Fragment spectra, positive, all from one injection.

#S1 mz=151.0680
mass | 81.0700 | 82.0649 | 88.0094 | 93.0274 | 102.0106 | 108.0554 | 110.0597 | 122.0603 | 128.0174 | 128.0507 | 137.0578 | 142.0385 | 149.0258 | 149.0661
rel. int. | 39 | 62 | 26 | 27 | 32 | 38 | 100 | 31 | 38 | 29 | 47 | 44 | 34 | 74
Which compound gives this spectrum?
Unassigned. It comes off at 2.7 min.

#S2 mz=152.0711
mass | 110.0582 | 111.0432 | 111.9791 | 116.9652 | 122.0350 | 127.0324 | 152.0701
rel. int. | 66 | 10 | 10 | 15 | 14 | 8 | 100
ion | C6H8NO+ (loss of C2H2O) | C6H7O2+ (loss of C2H3N) | - | - | - | - | precursor
Best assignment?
Tentatively Acetaminophen, CC(=O)Nc1ccc(O)cc1 (C8H9NO2, [M+H]+). It comes off at 0.7 min.
Ranked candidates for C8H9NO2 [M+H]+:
Acetaminophen, CC(=O)Nc1ccc(O)cc1 0.53
3-Acetamidophenol, CC(=O)Nc1cccc(O)c1 0.24
N-[(E)-2-(furan-3-yl)ethenyl]acetamide, CC(=O)NC=Cc1ccoc1 0.07
not listed 0.16

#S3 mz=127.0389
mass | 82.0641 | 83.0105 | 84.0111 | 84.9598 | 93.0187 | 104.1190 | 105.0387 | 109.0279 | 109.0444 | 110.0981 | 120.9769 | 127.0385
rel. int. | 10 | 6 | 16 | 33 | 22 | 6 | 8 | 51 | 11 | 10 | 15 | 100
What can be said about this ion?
Ion formula probably C6H7O3+. It comes off at 0.6 min.

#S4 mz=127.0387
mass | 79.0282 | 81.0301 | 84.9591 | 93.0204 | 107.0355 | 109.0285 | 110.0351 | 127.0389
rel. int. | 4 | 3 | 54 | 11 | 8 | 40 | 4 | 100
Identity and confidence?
The ion is C6H7O3+. This scan alone may not settle the call. It comes off at 0.6 min.

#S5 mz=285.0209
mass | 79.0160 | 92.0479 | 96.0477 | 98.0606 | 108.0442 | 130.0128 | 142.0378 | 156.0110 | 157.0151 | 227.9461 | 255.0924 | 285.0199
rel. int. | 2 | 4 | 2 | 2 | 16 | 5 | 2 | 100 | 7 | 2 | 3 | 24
ion | - | - | - | - | C6H6NO+ | - | - | C6H6NO2S+ from *S(=O)(=O)c1ccc(N)cc1 | - | - | - | precursor
Annotation?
[M+H]+ of C10H9ClN4O2S, probably Sulfachloropyridazine, Nc1ccc(S(=O)(=O)Nc2ccc(Cl)nn2)cc1. It comes off at 2.4 min.
Ranked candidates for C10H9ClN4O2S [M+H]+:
Sulfachloropyridazine, Nc1ccc(S(=O)(=O)Nc2ccc(Cl)nn2)cc1 0.88
Sulfaclozine, Nc1ccc(S(=O)(=O)Nc2cncc(Cl)n2)cc1 0.04
not listed 0.08

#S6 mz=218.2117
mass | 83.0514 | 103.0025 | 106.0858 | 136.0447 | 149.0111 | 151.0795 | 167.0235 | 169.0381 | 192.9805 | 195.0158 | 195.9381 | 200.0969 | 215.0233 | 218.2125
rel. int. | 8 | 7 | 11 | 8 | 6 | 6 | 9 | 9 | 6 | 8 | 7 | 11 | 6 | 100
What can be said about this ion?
Ion formula probably C12H28NO2+. This scan alone may not settle the call. It comes off at 2.6 min.

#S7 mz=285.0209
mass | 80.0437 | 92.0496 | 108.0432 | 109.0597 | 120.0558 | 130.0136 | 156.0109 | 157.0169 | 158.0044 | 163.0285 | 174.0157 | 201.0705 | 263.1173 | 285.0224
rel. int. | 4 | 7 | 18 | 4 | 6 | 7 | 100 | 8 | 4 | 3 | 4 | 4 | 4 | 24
ion | - | C6H6N+ from *c1ccc(N)cc1 | C6H6NO+ | - | C6H6N3+ | - | C6H6NO2S+ from *S(=O)(=O)c1ccc(N)cc1 | - | - | - | - | - | - | precursor
Identity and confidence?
[M+H]+ of C10H9ClN4O2S, probably Sulfachloropyridazine, Nc1ccc(S(=O)(=O)Nc2ccc(Cl)nn2)cc1. It comes off at 2.5 min.
Ranked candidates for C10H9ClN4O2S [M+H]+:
Sulfachloropyridazine, Nc1ccc(S(=O)(=O)Nc2ccc(Cl)nn2)cc1 0.86
Sulfaclozine, Nc1ccc(S(=O)(=O)Nc2cncc(Cl)n2)cc1 0.04
not listed 0.10

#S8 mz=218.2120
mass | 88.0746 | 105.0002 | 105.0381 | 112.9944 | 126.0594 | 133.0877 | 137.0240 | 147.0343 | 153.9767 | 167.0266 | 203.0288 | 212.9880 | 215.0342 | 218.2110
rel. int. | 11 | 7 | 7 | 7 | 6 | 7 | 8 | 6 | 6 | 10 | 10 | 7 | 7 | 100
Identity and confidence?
Ion formula probably C12H28NO2+. It comes off at 2.6 min.

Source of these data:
Instrument: maXis 4G
Run type: blank
Project: AMG Bloom Attack
